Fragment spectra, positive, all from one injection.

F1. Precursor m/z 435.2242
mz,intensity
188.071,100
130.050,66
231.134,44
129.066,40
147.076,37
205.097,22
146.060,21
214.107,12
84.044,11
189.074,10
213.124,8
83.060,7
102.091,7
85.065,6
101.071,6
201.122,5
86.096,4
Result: Best ion formula, uncertain: C21H31N4O6+. Estimated probability 0.51. Observed at 49 s.
Fragment ions: 83.060 = C4H7N2+; 84.044 = C4H6NO+; 85.065 = C5H9O+; 86.096 = C5H12N+; 101.071 = C4H9N2O+; 102.091 = C5H12NO+; 129.066 = C5H9N2O2+; 130.050 = C5H8NO3+; 146.060 = C9H8NO+; 147.076 = C5H11N2O3+; 188.071 = C11H10NO2+; 201.122 = C9H17N2O3+; 205.097 = C11H13N2O2+; 213.124 = C10H17N2O3+; 214.107 = C10H16NO4+; 231.134 = C10H19N2O4+

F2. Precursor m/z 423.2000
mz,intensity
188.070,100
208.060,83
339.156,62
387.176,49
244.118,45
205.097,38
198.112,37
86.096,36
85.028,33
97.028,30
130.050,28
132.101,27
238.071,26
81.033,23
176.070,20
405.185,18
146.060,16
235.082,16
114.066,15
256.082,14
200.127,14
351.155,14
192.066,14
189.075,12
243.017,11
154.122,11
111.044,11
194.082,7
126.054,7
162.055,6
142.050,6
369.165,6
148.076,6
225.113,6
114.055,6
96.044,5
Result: Low-mass fragments fit 142.050 C6H8NO3+, 130.050 C5H8NO3+, 114.066 C4H8N3O+, 114.055 C5H8NO2+, 111.044 C6H7O2+, 97.028 C5H5O2+, 96.044 C5H6NO+, 86.096 C5H12N+, 85.028 C4H5O2+, 81.033 C5H5O+. No confident formula. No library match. Observed at 49 s.

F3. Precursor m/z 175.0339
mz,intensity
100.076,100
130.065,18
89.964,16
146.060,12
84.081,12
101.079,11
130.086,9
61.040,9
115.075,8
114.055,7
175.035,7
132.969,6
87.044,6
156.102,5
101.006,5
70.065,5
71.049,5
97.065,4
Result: No confident formula. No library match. Observed at 48 s.

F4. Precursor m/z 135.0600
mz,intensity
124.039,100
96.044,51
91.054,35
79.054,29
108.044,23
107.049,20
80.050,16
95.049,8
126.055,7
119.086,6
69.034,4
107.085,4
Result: No confident formula. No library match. Observed at 50 s.

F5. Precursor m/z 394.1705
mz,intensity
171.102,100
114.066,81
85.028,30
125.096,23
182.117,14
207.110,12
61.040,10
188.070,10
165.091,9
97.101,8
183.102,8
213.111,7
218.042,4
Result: Low-mass fragments fit 171.102 C9H15O3+, 114.066 C4H8N3O+, 97.101 C7H13+, 85.028 C4H5O2+. No confident formula. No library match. Observed at 46 s.

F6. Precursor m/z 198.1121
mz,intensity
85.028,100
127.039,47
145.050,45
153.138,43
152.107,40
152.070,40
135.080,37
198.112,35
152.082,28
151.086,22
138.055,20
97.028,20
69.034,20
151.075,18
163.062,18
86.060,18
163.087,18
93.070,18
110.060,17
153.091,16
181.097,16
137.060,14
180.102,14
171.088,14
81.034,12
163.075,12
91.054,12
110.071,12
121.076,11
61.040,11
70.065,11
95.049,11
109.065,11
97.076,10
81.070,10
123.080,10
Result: Neutral losses: H2O to 180.102, CH3NO to 153.091, CH2O2 to 152.107, C2H6O to 152.070. Low-mass fragments fit 152.107 C9H14NO+, 152.082 C7H10N3O+, 152.070 C8H10NO2+, 138.055 C7H8NO2+, 135.080 C9H11O+, 127.039 C6H7O3+, 121.076 C7H9N2+, 110.060 C6H8NO+, 109.065 C7H9O+, 95.049 C6H7O+, 93.070 C7H9+, 91.054 C7H7+, 86.060 C4H8NO+, 85.028 C4H5O2+, 81.070 C6H9+, 81.034 C5H5O+, 70.065 C4H8N+, 69.034 C4H5O+. No confident formula. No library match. Observed at 60 s.

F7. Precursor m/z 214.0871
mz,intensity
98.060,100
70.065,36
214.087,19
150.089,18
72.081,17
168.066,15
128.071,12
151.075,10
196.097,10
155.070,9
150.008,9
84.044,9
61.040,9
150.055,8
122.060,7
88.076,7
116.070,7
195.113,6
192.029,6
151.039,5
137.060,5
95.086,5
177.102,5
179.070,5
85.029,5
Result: Best ion formula, uncertain: C8H17NNaO2S+. This ion alone may not settle the call. Estimated probability 0.65. Observed at 56 s.
Fragment ions: 70.065 = C4H8N+ (loss of C4H9NaO2S); 72.081 = C4H10N+ (loss of C4H7NaO2S); 84.044 = C4H6NO+ (loss of C4H11NaOS); 85.029 = C4H5O2+ (loss of C4H12NNaS); 88.076 = C4H10NO+ (loss of C4H7NaOS); 95.086 = C7H11+ (loss of CH6NNaO2S); 98.060 = C5H8NO+ (loss of C3H9NaOS); 116.070 = C5H10NO2+ (loss of C3H7NaS); 128.071 = C6H10NO2+ (loss of C2H7NaS); 150.089 = C7H13NNaO+ (loss of CH4OS); 214.087 = C8H17NNaO2S+ (precursor)

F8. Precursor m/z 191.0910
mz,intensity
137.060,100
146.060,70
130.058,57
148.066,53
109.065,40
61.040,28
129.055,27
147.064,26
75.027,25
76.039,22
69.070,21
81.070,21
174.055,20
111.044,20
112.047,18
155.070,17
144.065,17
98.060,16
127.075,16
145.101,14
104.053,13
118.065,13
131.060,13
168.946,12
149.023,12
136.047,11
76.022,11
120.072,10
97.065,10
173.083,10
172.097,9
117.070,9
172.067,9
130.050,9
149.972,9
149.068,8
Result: Ion C8H15O5+, likely [M+H]+ of C8H14O5; structure open. Some main peaks are unassigned, so the spectrum may be mixed. Observed at 49 s.

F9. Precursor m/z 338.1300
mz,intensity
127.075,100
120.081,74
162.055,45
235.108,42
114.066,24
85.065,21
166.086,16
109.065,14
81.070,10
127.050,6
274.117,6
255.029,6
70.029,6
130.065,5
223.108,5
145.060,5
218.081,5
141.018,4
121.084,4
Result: Low-mass fragments fit 130.065 C9H8N+, 127.075 C7H11O2+, 127.050 C5H7N2O2+, 120.081 C8H10N+, 114.066 C4H8N3O+, 109.065 C7H9O+, 85.065 C5H9O+, 81.070 C6H9+, 70.029 C3H4NO+. Formula candidates: C16H18F2N3O3+, score 0.18. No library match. Observed at 55 s.

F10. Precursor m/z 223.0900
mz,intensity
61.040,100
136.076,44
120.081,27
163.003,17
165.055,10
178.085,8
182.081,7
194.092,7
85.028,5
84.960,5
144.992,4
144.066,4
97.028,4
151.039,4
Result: Low-mass fragments fit 136.076 C8H10NO+, 120.081 C8H10N+. Formula candidates: C11H15N2OS+, score 0.33. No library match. Observed at 58 s.

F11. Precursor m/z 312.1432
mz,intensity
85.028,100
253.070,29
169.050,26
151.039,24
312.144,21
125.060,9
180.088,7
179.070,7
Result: Best ion formula, uncertain: C15H22NO6+. Estimated probability 0.71. Observed at 59 s.
Fragment ions: 85.028 = C4H5O2+; 125.060 = C7H9O2+ (loss of C8H13NO4); 151.039 = C8H7O3+ (loss of C7H15NO3); 169.050 = C8H9O4+ (loss of C7H13NO2); 179.070 = C10H11O3+ (loss of C5H11NO3); 253.070 = C12H13O6+ (loss of C3H9N); 312.144 = C15H22NO6+ (precursor)

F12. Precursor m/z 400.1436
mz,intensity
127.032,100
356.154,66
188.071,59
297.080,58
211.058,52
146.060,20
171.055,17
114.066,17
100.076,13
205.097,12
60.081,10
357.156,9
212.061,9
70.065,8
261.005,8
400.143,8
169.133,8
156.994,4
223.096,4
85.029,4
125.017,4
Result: Neutral losses: CO2 to 356.154. Low-mass fragments fit 114.066 C4H8N3O+, 100.076 C5H10NO+, 70.065 C4H8N+, 60.081 C3H10N+. Formula candidates: C19H22N5O3S+, score 0.43. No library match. Observed at 47 s.

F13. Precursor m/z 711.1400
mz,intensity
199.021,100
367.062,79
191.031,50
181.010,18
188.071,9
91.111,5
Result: Best ion formula, uncertain: C28H32NaO20+. Estimated probability 0.79. Observed at 53 s.
Fragment ions: 181.010 = C6H6NaO5+; 191.031 = C8H8NaO4+; 199.021 = C6H8NaO6+; 367.062 = C14H16NaO10+

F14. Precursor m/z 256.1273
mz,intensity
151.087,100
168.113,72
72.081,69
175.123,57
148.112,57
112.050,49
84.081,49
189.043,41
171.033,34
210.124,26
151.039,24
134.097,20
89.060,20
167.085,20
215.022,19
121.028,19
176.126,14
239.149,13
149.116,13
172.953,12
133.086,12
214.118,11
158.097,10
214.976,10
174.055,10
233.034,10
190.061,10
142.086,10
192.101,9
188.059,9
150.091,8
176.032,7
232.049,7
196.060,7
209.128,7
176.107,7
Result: Ion C11H18N3O4+, likely [M+H]+ of C11H17N3O4; structure open. Estimated probability 0.81. Observed at 46 s.
Fragment ions: 72.081 = C4H10N+ (loss of C7H8N2O4); 84.081 = C5H10N+ (loss of C6H8N2O4); 89.060 = C4H9O2+ (loss of C7H9N3O2); 112.050 = C4H6N3O+ (loss of C7H12O3); 121.028 = C7H5O2+ (loss of C4H13N3O2); 133.086 = C6H13O3+ (loss of C5H5N3O); 134.097 = C9H12N+ (loss of C2H6N2O4); 142.086 = C7H12NO2+ (loss of C4H6N2O2); 148.112 = C10H14N+ (loss of CH4N2O4); 150.091 = C9H12NO+ (loss of C2H6N2O3); 151.039 = C8H7O3+ (loss of C3H11N3O); 151.087 = C8H11N2O+ (loss of C3H7NO3); 168.113 = C8H14N3O+ (loss of C3H4O3); 174.055 = C10H8NO2+ (loss of CH10N2O2); 190.061 = C9H8N3O2+ (loss of C2H10O2); 196.060 = C9H10NO4+ (loss of C2H8N2); 210.124 = C10H16N3O2+ (loss of CH2O2); 214.118 = C9H16N3O3+ (loss of C2H2O)
Candidates for C11H17N3O4 [M+H]+, with the chance of each: 21% CC(=O)NC(CCCCNC(=O)CC#N)C(=O)O (in silico); 79% none of these

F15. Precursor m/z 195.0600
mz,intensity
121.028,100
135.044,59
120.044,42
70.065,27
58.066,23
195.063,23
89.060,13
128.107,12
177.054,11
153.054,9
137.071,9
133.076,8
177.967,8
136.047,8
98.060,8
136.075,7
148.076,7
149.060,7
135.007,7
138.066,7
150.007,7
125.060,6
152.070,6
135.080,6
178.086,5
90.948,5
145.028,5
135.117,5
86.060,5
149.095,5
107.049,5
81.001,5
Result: Low-mass fragments fit 137.071 C7H9N2O+, 135.080 C9H11O+, 133.076 C8H9N2+, 70.065 C4H8N+. No confident formula. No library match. Observed at 57 s.

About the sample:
Species: Homo sapiens
Instrument: Q Exactive
Preparation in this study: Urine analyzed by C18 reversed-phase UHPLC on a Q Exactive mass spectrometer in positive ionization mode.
Material: urine
Method: C18 RP-UHPLC positive mode, Q Exactive
Clinical group: type 1 diabetes
Project: SEED Grants - - Urine
